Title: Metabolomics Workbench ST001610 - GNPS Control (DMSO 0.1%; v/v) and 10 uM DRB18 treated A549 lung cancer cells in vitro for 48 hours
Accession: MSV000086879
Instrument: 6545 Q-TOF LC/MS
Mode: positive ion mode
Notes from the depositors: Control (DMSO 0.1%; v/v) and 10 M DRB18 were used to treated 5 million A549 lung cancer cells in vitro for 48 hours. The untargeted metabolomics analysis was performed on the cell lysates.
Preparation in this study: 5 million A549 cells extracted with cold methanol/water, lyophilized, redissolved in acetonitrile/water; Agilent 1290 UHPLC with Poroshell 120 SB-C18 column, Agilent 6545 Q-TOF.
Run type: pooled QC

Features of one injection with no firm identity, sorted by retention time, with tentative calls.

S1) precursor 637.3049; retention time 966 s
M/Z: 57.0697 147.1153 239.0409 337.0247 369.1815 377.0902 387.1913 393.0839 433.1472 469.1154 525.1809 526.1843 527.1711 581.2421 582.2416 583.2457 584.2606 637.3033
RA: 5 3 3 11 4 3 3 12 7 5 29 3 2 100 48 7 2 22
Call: Ion formula probably C33H51O8P2+. (p = 0.58).
Fragment ions: 57.0697 C4H9+; 369.1815 C19H30O5P+; 469.1154 C21H27O8P2+; 525.1809 C25H35O8P2+; 581.2421 C29H43O8P2+ loss of C4H8; 637.3033 precursor
Structure candidates for C33H50O8P2 [M+H]+, most likely first: CC(C)(C)c1ccc(OP2(=O)OCC3(CO2)COP(=O)(Oc2ccc(C(C)(C)C)cc2C(C)(C)C)OC3)c(C(C)(C)C)c1, p=47%; other, p=53%

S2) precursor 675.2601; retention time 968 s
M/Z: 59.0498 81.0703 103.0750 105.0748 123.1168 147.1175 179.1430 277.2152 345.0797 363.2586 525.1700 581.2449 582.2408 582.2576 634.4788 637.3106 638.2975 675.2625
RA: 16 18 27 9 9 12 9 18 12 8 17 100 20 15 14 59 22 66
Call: Fragments with one fitting formula: 123.1168 C9H15+, 81.0703 C6H9+, 59.0498 C3H7O+. Formula: undetermined. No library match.

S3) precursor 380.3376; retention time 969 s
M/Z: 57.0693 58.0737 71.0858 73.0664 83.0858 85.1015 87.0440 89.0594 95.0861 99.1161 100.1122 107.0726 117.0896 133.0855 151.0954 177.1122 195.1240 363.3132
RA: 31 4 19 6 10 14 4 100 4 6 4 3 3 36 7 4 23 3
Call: [M+NH4]+ of C20H42O5; a weak lead is 3,6,9,12-Tetraoxatetracosan-1-ol, CCCCCCCCCCCCOCCOCCOCCOCCO or something close to it. Likely class: Organooxygen compounds. (p = 0.63).
Fragment ions: 57.0693 C4H9+; 71.0858 C5H11+; 83.0858 C6H11+; 85.1015 C6H13+; 99.1161 C7H15+; 151.0954 C6H15O4+
Structure candidates for C20H42O5 [M+NH4]+, most likely first: 3,6,9,12-Tetraoxatetracosan-1-ol, CCCCCCCCCCCCOCCOCCOCCOCCO, p=63%; 2-[2-[2-[2-(5-methylundecoxy)ethoxy]ethoxy]ethoxy]ethanol, CCCCCCC(C)CCCCOCCOCCOCCOCCO, p=5%; other, p=32%

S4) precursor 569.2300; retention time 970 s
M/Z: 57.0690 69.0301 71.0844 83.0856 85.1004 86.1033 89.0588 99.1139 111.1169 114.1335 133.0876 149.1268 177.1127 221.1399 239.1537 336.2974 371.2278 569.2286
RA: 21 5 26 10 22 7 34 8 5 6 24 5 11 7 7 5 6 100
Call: Fragments with one fitting formula: 111.1169 C8H15+, 85.1004 C6H13+, 83.0856 C6H11+. Formula: undetermined. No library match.

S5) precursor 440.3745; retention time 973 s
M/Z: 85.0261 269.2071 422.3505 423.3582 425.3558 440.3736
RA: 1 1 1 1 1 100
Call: Ion formula probably C26H50NO4+. A better scan would help confirm this.

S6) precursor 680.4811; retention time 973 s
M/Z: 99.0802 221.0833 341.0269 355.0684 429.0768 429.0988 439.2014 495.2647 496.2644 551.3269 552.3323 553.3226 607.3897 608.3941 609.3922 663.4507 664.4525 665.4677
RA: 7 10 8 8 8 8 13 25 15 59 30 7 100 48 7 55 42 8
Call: Ion formula probably C42H67NO4P+. (p = 0.70).
Fragment ions: 99.0802 C6H11O+; 221.0833 C15H11NO+•; 439.2014 C26H32O4P+; 495.2647 C30H40O4P+; 551.3269 C34H48O4P+; 607.3897 C38H56O4P+ loss of C4H11N; 663.4507 C42H64O4P+ loss of NH3
Structure candidates for C42H63O4P [M+NH4]+, most likely first: Tris(2,4-di-tert-butylphenyl)phosphate, CC(C)(C)c1ccc(OP(=O)(Oc2ccc(C(C)(C)C)cc2C(C)(C)C)Oc2ccc(C(C)(C)C)cc2C(C)(C)C)c(C(C)(C)C)c1, p=45%; other, p=55%

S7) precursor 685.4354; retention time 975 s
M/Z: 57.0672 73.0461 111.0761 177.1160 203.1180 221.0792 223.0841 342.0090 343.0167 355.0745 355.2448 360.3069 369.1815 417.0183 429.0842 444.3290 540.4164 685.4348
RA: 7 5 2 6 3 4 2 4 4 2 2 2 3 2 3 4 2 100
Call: Ion formula probably C42H63NaO4P+. Another ion of the same compound would help confirm this.

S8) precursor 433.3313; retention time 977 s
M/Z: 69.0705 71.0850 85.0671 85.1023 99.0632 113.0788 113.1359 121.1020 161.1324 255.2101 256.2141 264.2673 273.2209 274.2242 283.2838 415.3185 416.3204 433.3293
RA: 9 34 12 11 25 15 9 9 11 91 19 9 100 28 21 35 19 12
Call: Likely formula C27H44O4 ([M+H]+, ion C27H45O4+). (p = 0.72).
Fragment ions: 69.0705 C5H9+; 71.0850 C5H11+; 121.1020 C9H13+; 161.1324 C12H17+; 255.2101 C19H27+; 273.2209 C19H29O+; 433.3293 precursor
Structure candidates for C27H44O4 [M+H]+, most likely first: CC1COC(C2(O)OC3CC4C5CCC6CC(O)CCC6(C)C5CCC4(C)C3C2C)C1, p=15%; Barbourgenin, CC1C2C(CC3C4CCC5CC(O)CCC5(C)C4CCC32C)OC12CCC(CO)CO2, p=6%; CC1COC2(OC3CC4C5CCC6CC(O)CCC6(C)C5CCC4(C)C3C2C)C(O)C1, p=6%; CC1COC2(OC3CC4C5CCC6CC(O)CCC6(C)C5CCC4(C)C3C2C)C1CO, p=5%; other, p=68%

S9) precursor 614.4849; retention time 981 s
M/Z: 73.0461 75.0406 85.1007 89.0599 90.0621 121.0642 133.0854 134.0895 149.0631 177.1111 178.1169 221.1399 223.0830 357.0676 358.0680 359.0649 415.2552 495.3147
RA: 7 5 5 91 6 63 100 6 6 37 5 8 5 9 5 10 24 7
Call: [M+NH4]+ of C31H64O10; a weak lead is CCCCCCCCCCCCCOCCOCCOCCOCCOCCOCCOCCOCCOCCO or something close to it. (p = 0.50).
Fragment ions: 85.1007 C6H13+; 89.0599 C4H9O2+; 121.0642 C8H9O+; 133.0854 C6H13O3+; 177.1111 C8H17O4+; 415.2552 C18H39O10+
Structure candidates for C31H64O10 [M+NH4]+, most likely first: CCCCCCCCCCCCCOCCOCCOCCOCCOCCOCCOCCOCCOCCO, p=22%; other, p=78%

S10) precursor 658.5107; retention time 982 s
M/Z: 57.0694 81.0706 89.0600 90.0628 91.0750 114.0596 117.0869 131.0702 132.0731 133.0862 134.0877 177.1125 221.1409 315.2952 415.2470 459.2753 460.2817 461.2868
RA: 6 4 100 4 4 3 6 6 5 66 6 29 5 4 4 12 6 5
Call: Likely formula C33H68O11 ([M+NH4]+, ion C33H72NO11+). Likely class: Organooxygen compounds. (p = 0.72).
Fragment ions: 57.0694 C4H9+; 81.0706 C6H9+; 89.0600 C4H9O2+; 131.0702 C6H11O3+; 133.0862 C6H13O3+; 177.1125 C8H17O4+
Structure candidates for C33H68O11 [M+NH4]+, most likely first: CCCCCCCCCCCC(C)OCCOCCOCCOCCOCCOCCOCCOCCOCCOCCO, p=18%; C13-Alcohol-10-ethoxylate, CCCCCCCCCCCCCOCCOCCOCCOCCOCCOCCOCCOCCOCCOCCO, p=11%; other, p=71%

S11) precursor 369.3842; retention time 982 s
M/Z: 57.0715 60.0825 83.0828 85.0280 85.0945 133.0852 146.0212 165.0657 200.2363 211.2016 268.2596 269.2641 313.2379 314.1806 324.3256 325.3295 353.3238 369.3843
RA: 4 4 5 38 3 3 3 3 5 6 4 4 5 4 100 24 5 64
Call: Likely formula C23H48N2O ([M+H]+, ion C23H49N2O+). A better scan would help confirm this. (p = 0.79).
Fragment ions: 200.2363 C13H30N+; 324.3256 C21H42NO+ loss of C2H7N; 369.3843 precursor
Structure candidates for C23H48N2O [M+H]+, most likely first: Stearamidopropyl dimethylamine, CCCCCCCCCCCCCCCCCC(=O)NCCCN(C)C, p=34%; N-[3-(dimethylamino)propyl]-16-methylheptadecanamide, CC(C)CCCCCCCCCCCCCCC(=O)NCCCN(C)C, p=10%; other, p=56%

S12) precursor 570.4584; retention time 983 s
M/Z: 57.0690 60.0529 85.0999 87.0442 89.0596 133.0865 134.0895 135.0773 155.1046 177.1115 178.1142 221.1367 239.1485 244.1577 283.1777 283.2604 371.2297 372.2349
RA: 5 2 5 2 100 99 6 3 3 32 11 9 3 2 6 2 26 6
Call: Ion formula probably C29H64NO9+. The call may need more than this one scan. (p = 0.76).
Fragment ions: 57.0690 C4H9+; 89.0596 C4H9O2+; 133.0865 C6H13O3+; 177.1115 C8H17O4+
Structure candidates for C29H60O9 [M+NH4]+, most likely first: CCCCCCCCCCCCCOCCOCCOCCOCCOCCOCCOCCOCCO, p=15%; other, p=85%

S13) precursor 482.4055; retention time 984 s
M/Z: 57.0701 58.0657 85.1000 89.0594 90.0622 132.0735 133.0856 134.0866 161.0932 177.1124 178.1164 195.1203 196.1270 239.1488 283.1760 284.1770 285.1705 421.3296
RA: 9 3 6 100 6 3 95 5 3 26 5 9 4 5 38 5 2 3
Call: Likely formula C25H52O7 ([M+NH4]+, ion C25H56NO7+). Likely class: Organooxygen compounds. (p = 0.86).
Fragment ions: 57.0701 C4H9+; 239.1488 C10H23O6+; 283.1760 C12H27O7+
Structure candidates for C25H52O7 [M+NH4]+, most likely first: CCCCCCCCCCCCCOCCOCCOCCOCCOCCOCCO, p=27%; CCCCCCCCCCCC(C)OCCOCCOCCOCCOCCOCCO (in silico), p=8%; other, p=65%

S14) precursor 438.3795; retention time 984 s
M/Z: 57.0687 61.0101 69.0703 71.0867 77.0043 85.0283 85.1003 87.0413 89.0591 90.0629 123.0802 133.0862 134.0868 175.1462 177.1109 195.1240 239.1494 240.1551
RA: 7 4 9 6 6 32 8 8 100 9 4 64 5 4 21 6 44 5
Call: Likely formula C23H48O6 ([M+NH4]+, ion C23H52NO6+). Likely class: Organooxygen compounds. (p = 0.86).
Fragment ions: 69.0703 C5H9+; 85.0283 C4H5O2+; 85.1003 C6H13+; 123.0802 C8H11O+; 239.1494 C10H23O6+
Structure candidates for C23H48O6 [M+NH4]+, most likely first: 2-[2-[2-[2-(2-tridecoxyethoxy)ethoxy]ethoxy]ethoxy]ethanol, CCCCCCCCCCCCCOCCOCCOCCOCCOCCO, p=13%; CCCCCCCCCCCC(C)OCCOCCOCCOCCOCCO (in silico), p=8%; CCCCCCCC(CCCCC)OCCOCCOCCOCCOCCO, p=3%; other, p=76%

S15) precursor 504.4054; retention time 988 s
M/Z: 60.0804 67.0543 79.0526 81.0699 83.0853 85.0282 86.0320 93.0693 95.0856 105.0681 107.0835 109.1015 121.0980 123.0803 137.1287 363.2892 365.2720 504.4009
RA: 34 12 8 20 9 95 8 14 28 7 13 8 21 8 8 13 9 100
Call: Formula candidates: C31H54NO4+ (63% of fragment height). The first would be C31H53NO4 as [M+H]+. If C31H54NO4+: fragments: 363.2892 C23H39O3+, 123.0803 C8H11O+, 109.1015 C8H13+, 95.0856 C7H11+, 93.0693 C7H9+, 85.0282 C4H5O2+, 83.0853 C6H11+, 81.0699 C6H9+, 67.0543 C5H7+, 60.0804 C3H10N+. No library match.

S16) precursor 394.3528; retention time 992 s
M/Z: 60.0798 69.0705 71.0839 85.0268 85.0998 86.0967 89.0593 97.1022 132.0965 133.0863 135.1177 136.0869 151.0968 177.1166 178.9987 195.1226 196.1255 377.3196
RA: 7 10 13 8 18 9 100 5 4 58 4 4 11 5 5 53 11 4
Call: Fragments with one fitting formula: 133.0863 C6H13O3+, 89.0593 C4H9O2+, 86.0967 C5H12N+, 69.0705 C5H9+. Formula: undetermined. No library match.

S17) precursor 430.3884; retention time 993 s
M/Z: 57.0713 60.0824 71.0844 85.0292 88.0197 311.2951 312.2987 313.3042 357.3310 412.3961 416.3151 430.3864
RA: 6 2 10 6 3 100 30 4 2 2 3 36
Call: Formula candidates: C25H52NO4+ (31% of fragment height). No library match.

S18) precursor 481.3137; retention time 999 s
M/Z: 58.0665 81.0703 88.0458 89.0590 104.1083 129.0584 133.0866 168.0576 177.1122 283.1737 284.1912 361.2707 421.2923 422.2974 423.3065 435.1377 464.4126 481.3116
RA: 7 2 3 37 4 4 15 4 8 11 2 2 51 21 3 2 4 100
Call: Mass differences fit C2H4O2 to 421.2923. Fragments with one fitting formula: 89.0590 C4H9O2+. Formula: undetermined. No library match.

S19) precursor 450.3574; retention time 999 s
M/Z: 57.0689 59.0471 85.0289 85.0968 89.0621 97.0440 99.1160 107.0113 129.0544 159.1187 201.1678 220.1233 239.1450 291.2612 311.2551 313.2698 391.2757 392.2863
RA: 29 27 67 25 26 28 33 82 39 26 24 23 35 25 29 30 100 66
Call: Fragments with one fitting formula: 129.0544 C6H9O3+, 85.0289 C4H5O2+. Formula: undetermined. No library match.

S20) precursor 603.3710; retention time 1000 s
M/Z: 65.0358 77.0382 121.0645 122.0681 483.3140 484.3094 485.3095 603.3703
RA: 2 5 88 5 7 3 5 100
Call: Fragments with one fitting formula: 121.0645 C8H9O+, 77.0382 C6H5+. Formula: undetermined. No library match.

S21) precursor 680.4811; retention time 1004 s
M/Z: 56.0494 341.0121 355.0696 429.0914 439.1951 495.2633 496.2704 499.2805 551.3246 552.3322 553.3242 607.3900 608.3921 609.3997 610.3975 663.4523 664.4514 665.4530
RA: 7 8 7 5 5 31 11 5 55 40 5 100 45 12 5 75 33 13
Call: [M+NH4]+ of C42H63O4P; best candidate, uncertain: Tris(2,4-di-tert-butylphenyl)phosphate, CC(C)(C)c1ccc(OP(=O)(Oc2ccc(C(C)(C)C)cc2C(C)(C)C)Oc2ccc(C(C)(C)C)cc2C(C)(C)C)c(C(C)(C)C)c1.

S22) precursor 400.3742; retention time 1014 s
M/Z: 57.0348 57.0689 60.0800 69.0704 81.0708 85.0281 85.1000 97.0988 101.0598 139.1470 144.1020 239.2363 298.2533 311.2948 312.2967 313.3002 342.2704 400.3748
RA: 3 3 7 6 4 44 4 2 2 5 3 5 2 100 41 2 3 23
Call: Fragments with one fitting formula: 85.0281 C4H5O2+, 69.0704 C5H9+. Formula: undetermined. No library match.

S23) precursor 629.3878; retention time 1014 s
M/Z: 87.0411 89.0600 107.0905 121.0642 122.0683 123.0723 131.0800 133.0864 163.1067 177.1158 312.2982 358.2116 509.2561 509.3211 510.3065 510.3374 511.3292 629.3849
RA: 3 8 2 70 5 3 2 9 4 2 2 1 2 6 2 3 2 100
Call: Fragments with one fitting formula: 133.0864 C6H13O3+, 89.0600 C4H9O2+. Formula: undetermined. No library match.

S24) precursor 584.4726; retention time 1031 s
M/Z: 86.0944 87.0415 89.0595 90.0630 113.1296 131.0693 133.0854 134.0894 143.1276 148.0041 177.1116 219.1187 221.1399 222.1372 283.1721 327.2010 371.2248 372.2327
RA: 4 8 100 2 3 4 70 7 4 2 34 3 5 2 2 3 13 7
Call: [M+NH4]+ of C30H62O9; a weak lead is CCCCCCCCCCCCCCOCCOCCOCCOCCOCCOCCOCCOCCO or something close to it. Likely class: Organooxygen compounds. (p = 0.58).
Fragment ions: 89.0595 C4H9O2+; 131.0693 C6H11O3+; 133.0854 C6H13O3+; 177.1116 C8H17O4+
Structure candidates for C30H62O9 [M+NH4]+, most likely first: CCCCCCCCCCCCCCOCCOCCOCCOCCOCCOCCOCCOCCO, p=58%; other, p=42%

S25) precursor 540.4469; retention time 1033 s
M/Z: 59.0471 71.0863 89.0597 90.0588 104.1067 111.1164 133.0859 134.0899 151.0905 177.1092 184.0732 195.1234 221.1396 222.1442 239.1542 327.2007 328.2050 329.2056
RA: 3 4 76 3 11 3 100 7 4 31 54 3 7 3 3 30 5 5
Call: Fragments with one fitting formula: 133.0859 C6H13O3+, 104.1067 C5H14NO+, 89.0597 C4H9O2+. Formula: undetermined. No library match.
